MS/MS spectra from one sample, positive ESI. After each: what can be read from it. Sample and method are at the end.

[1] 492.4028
98.037 <11.51%>
100.900 <12.32%>
109.102 <21.25%> <C8H13+>
149.022 <48.07%> <C8H5O3+>
175.111 <20.05%> <C12H15O+>
228.234 <17.97%>
233.907 <16.83%>
270.242 <100.00%> <C16H32NO2+>
297.901 <13.56%>
298.169 <14.18%>
396.104 <14.61%>
Best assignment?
Ion formula probably C30H54NO4+. Estimated probability 0.79. Retention time: 67.9 min.

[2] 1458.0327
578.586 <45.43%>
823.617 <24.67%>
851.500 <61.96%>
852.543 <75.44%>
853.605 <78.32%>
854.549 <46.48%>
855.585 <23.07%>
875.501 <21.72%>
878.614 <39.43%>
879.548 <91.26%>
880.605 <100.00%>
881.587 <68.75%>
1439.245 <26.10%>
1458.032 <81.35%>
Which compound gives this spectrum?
Ion formula probably C81H151O17P2+. Another ion of the same compound would help confirm this. Some main peaks are unassigned, so the spectrum may be mixed. Retention time: 68.0 min.

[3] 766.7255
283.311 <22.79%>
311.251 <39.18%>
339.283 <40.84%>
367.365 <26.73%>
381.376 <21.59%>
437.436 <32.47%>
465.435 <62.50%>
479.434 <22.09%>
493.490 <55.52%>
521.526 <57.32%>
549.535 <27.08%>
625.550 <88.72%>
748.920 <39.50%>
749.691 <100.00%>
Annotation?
Ion formula probably C48H96NO5+. Retention time: 68.0 min.

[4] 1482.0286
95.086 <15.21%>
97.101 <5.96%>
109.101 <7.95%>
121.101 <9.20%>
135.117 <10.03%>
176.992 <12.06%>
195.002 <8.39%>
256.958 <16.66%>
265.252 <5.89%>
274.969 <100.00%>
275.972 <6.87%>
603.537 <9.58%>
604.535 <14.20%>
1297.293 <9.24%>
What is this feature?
Ion formula probably C81H150NaO17P2+. Class: Glycerophospholipids. What was isolated is the M+2 isotope of that ion. Estimated probability 0.75. Retention time: 68.0 min.

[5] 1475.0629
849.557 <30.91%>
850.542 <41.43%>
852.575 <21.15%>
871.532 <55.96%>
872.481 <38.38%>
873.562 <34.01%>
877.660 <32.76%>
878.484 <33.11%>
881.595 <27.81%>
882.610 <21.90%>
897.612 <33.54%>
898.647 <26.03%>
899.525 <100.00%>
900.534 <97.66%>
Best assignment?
Ion formula probably C81H154NO17P2+. Some main peaks are unassigned, so the spectrum may be mixed. Retention time: 68.1 min.

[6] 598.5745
95.086 <16.89%> <C7H11+>
115.075 <100.00%> <C6H11O2+>
124.951 <10.66%>
129.091 <69.98%> <C7H13O2+>
220.088 <34.17%>
276.173 <8.54%>
359.938 <9.25%>
463.219 <15.87%>
507.511 <39.37%> <C34H67O2+ loss of C3H9NO2>
521.527 <38.08%> <C35H69O2+ loss of C2H7NO2>
532.119 <9.67%>
563.129 <9.40%>
What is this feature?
Ion formula probably C37H76NO4+. Estimated probability 0.72. Retention time: 68.1 min.

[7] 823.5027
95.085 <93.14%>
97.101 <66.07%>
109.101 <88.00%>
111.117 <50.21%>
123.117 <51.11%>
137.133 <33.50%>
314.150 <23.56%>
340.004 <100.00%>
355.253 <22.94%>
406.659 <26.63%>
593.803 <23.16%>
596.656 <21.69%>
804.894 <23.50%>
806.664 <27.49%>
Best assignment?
Small ions: 137.133 C10H17+, 123.117 C9H15+, 111.117 C8H15+, 109.101 C8H13+, 97.101 C7H13+, 95.085 C7H11+. No confident formula. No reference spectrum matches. Retention time: 68.1 min.

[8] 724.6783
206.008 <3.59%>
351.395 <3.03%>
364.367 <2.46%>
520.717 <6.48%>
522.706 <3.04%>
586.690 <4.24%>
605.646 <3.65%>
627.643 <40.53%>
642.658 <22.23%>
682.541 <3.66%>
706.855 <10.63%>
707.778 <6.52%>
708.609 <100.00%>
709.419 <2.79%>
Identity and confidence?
Ion formula probably C45H90NO5+. Some main peaks are unassigned, so the spectrum may be mixed. Retention time: 68.3 min.

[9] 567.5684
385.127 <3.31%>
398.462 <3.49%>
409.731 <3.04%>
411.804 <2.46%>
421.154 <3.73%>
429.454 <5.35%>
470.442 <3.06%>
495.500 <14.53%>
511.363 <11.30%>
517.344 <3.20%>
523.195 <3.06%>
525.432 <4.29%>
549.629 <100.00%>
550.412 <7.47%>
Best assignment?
Ion formula probably C37H75O3+. A better scan would help confirm this. Retention time: 68.3 min.

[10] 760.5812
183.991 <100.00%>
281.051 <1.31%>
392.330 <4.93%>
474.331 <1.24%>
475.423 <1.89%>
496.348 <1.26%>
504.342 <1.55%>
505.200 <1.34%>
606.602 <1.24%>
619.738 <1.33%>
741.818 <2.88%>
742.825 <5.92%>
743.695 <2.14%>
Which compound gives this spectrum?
Ion formula probably C42H83NO8P+. A better scan would help confirm this. Retention time: 68.3 min.

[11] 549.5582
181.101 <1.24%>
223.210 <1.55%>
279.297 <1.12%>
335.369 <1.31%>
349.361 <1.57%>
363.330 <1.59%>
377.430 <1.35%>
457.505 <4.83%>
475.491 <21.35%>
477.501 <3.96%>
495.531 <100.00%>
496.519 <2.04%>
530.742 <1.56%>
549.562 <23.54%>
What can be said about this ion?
Ion formula probably C37H73O2+. A better scan would help confirm this. Retention time: 68.3 min.

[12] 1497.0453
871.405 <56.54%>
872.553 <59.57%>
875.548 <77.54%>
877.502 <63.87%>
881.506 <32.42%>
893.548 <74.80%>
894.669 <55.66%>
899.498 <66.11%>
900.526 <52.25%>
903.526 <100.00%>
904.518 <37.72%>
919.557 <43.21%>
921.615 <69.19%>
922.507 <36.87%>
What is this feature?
Ion formula probably C81H153NNaO17P2+. Another ion of the same compound would help confirm this. Some main peaks are unassigned, so the spectrum may be mixed. Retention time: 68.3 min.

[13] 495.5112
95.085 <33.67%> <C7H11+>
97.101 <43.09%> <C7H13+>
103.075 <52.05%> <C5H11O2+>
109.101 <28.47%> <C8H13+>
121.101 <27.49%> <C9H13+>
125.096 <26.56%> <C8H13O+>
135.116 <34.81%> <C10H15+>
139.111 <32.13%> <C9H15O+>
149.132 <33.47%> <C11H17+>
153.127 <25.61%> <C10H17O+>
163.148 <23.63%> <C12H19+>
383.139 <46.48%>
439.202 <100.00%>
495.514 <45.41%> <C33H67O2+ (precursor)>
Best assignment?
Ion formula probably C33H67O2+. Estimated probability 0.59. Retention time: 68.3 min.

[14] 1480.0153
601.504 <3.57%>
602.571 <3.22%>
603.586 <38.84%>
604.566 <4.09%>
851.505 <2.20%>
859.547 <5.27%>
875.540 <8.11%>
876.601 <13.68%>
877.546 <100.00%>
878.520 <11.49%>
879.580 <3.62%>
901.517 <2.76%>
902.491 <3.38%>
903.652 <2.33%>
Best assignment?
Ion formula probably C81H150NaO17P2+. A better scan would help confirm this. Some main peaks are unassigned, so the spectrum may be mixed. Retention time: 68.4 min.

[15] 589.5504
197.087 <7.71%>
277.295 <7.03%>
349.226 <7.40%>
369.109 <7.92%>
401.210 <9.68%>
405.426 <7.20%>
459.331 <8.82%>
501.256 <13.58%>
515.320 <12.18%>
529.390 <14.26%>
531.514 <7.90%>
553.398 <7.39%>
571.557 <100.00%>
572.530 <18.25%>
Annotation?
Ion formula probably C37H74NaO3+. Another ion of the same compound would help confirm this. Retention time: 68.4 min.

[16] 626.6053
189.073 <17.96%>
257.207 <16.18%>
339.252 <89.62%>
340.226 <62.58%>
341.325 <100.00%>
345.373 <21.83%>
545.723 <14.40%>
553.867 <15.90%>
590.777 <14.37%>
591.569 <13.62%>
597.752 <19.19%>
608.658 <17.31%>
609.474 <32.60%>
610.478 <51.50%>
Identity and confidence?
Ion formula probably C39H80NO4+. Retention time: 68.5 min.

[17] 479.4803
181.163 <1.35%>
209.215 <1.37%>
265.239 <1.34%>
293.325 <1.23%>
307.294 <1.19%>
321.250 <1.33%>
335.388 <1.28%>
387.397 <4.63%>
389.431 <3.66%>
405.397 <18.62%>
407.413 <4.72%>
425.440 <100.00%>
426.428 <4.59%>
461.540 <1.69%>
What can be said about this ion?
Ion formula probably C32H63O2+. A better scan would help confirm this. Some main peaks are unassigned, so the spectrum may be mixed. Retention time: 68.5 min.

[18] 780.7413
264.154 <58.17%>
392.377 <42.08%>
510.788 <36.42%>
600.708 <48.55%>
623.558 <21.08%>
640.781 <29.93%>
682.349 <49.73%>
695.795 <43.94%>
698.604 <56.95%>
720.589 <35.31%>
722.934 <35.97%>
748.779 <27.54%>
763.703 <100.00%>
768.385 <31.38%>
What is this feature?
Ion formula probably C49H98NO5+. Retention time: 68.5 min.

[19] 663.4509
439.203 <12.95%> <C26H32O4P+>
495.265 <100.00%> <C30H40O4P+>
551.328 <66.11%> <C34H48O4P+>
607.390 <18.09%> <C38H56O4P+ loss of C4H8>
663.452 <1.58%> <C42H64O4P+ (precursor)>
What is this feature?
[M+H]+ of C42H63O4P, probably Tris(2,4-di-tert-butylphenyl)phosphate, CC(C)(C)c1ccc(OP(=O)(Oc2ccc(C(C)(C)C)cc2C(C)(C)C)Oc2ccc(C(C)(C)C)cc2C(C)(C)C)c(C(C)(C)C)c1. Class: Organic phosphoric acids and derivatives. Estimated probability 0.80. Retention time: 68.6 min.
Structure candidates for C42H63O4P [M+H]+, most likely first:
0.80 Tris(2,4-di-tert-butylphenyl)phosphate, CC(C)(C)c1ccc(OP(=O)(Oc2ccc(C(C)(C)C)cc2C(C)(C)C)Oc2ccc(C(C)(C)C)cc2C(C)(C)C)c(C(C)(C)C)c1
0.04 tris(3,5-ditert-butylphenyl) phosphate, CC(C)(C)c1cc(OP(=O)(Oc2cc(C(C)(C)C)cc(C(C)(C)C)c2)Oc2cc(C(C)(C)C)cc(C(C)(C)C)c2)cc(C(C)(C)C)c1
0.16 not listed

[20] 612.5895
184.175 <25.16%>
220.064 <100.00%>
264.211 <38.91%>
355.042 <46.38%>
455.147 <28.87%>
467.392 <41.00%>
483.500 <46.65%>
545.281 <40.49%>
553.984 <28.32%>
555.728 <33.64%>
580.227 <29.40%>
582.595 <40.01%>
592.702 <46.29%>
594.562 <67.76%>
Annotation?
Ion formula probably C38H78NO4+. Retention time: 68.8 min.

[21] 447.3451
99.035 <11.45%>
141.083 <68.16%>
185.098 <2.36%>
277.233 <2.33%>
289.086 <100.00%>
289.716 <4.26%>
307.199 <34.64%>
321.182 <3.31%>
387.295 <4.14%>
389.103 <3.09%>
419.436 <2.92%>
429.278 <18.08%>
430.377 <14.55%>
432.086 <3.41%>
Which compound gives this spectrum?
Ion formula probably C28H47O4+. A better scan would help confirm this. Some main peaks are unassigned, so the spectrum may be mixed. Retention time: 68.9 min.

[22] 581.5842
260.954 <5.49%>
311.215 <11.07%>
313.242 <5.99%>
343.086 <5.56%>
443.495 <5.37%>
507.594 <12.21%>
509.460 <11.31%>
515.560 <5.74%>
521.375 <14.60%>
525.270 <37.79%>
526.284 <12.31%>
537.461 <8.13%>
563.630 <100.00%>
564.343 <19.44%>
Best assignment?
Ion formula probably C38H77O3+. A better scan would help confirm this. Retention time: 69.0 min.

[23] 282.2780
95.085 <34.81%> <C7H11+>
97.101 <49.15%> <C7H13+>
100.076 <20.74%> <C5H10NO+>
109.101 <24.69%> <C8H13+>
111.080 <19.26%> <C7H11O+>
111.117 <31.13%> <C8H15+>
114.091 <35.06%> <C6H12NO+>
121.101 <28.08%> <C9H13+>
128.107 <23.74%> <C7H14NO+>
135.117 <37.40%> <C10H15+>
149.132 <30.54%> <C11H17+>
247.241 <59.38%> <C18H31+ loss of H2O + NH3>
265.252 <39.38%> <C18H33O+ loss of NH3>
282.279 <100.00%> <C18H36NO+ (precursor)>
Which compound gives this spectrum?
Tentatively the lipid FA 18:1 amide (C18H35NO, [M+H]+). Estimated probability 0.53. Retention time: 69.0 min.

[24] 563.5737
95.085 <16.66%> <C7H11+>
97.101 <14.54%> <C7H13+>
109.101 <13.48%> <C8H13+>
111.117 <9.56%> <C8H15+>
123.117 <8.53%> <C9H15+>
125.132 <3.98%> <C9H17+>
135.117 <4.93%> <C10H15+>
137.132 <4.87%> <C10H17+>
139.112 <4.53%> <C9H15O+>
149.132 <4.96%> <C11H17+>
153.127 <4.77%> <C10H17O+>
167.143 <3.96%> <C11H19O+>
509.528 <40.67%> <C34H69O2+ loss of C4H6>
563.576 <100.00%> <C38H75O2+ (precursor)>
What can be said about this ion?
Ion formula probably C38H75O2+. Another ion of the same compound would help confirm this. Estimated probability 0.70. Retention time: 69.0 min.

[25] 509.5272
95.085 <83.64%> <C7H11+>
97.065 <39.45%> <C6H9O+>
97.101 <92.77%> <C7H13+>
103.075 <100.00%> <C5H11O2+>
107.085 <40.53%> <C8H11+>
109.101 <56.45%> <C8H13+>
117.091 <40.60%> <C6H13O2+>
121.101 <59.67%> <C9H13+>
125.096 <48.51%> <C8H13O+>
135.117 <68.12%> <C10H15+>
139.112 <56.59%> <C9H15O+>
149.132 <69.14%> <C11H17+>
153.127 <46.00%> <C10H17O+>
163.148 <43.36%> <C12H19+>
What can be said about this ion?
Tentatively Methyl Tritriacontanoate, CCCCCCCCCCCCCCCCCCCCCCCCCCCCCCCCC(=O)OC or a related isomer (C34H68O2, [M+H]+). Estimated probability 0.51. Retention time: 69.0 min.
Structure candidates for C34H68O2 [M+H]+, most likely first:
0.14 Methyl Tritriacontanoate, CCCCCCCCCCCCCCCCCCCCCCCCCCCCCCCCC(=O)OC
0.08 decyl tetracosanoate, CCCCCCCCCCCCCCCCCCCCCCCC(=O)OCCCCCCCCCC
0.06 octyl hexacosanoate, CCCCCCCCCCCCCCCCCCCCCCCCCC(=O)OCCCCCCCC
0.72 not listed

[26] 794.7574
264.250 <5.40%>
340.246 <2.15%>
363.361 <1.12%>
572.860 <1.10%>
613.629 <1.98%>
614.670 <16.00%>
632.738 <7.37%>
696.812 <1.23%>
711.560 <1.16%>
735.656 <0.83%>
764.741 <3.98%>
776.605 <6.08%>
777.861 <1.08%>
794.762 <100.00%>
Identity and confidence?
Ion formula probably C50H100NO5+. A better scan would help confirm this. Retention time: 69.1 min.

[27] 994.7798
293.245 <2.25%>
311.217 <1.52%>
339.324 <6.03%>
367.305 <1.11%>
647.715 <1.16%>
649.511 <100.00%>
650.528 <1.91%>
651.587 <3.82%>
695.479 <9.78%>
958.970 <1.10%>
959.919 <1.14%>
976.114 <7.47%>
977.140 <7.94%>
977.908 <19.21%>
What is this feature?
Ion formula C65H104NO6+; adduct and structure open. Retention time: 69.1 min.

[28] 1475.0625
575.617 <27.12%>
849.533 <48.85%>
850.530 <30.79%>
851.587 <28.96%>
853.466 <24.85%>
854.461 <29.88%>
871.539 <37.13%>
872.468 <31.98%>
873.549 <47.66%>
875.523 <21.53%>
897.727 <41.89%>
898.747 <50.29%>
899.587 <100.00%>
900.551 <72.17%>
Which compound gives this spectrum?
Ion formula probably C81H154NO17P2+. A better scan would help confirm this. Some main peaks are unassigned, so the spectrum may be mixed. Retention time: 69.2 min.

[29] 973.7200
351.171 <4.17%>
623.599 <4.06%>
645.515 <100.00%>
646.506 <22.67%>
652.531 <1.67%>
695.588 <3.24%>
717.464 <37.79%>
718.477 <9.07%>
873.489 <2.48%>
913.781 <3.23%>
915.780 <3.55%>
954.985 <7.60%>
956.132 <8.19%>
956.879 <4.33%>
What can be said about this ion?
Ion formula probably C63H98NaO6+. A better scan would help confirm this. Retention time: 69.2 min.

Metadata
Organism: Mus musculus
Mass spectrometer: LTQ Orbitrap Velos
Preparation in this study: MPLEx chloroform/methanol extraction of homogenized cortex, lipid phase analysed by reversed-phase LC-MS/MS (C18 HSS T3 150 mm column), positive mode, LTQ Orbitrap Velos.
Extract: MPLEx chloroform/methanol, lipid phase
Method: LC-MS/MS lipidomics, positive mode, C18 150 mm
Time: 4 days
Strain: C57BL/6J
Treatment: wild-type West Nile virus
Material: brain cortex
Study: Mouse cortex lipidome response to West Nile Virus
Keywords: omics, lipidomics, WNV
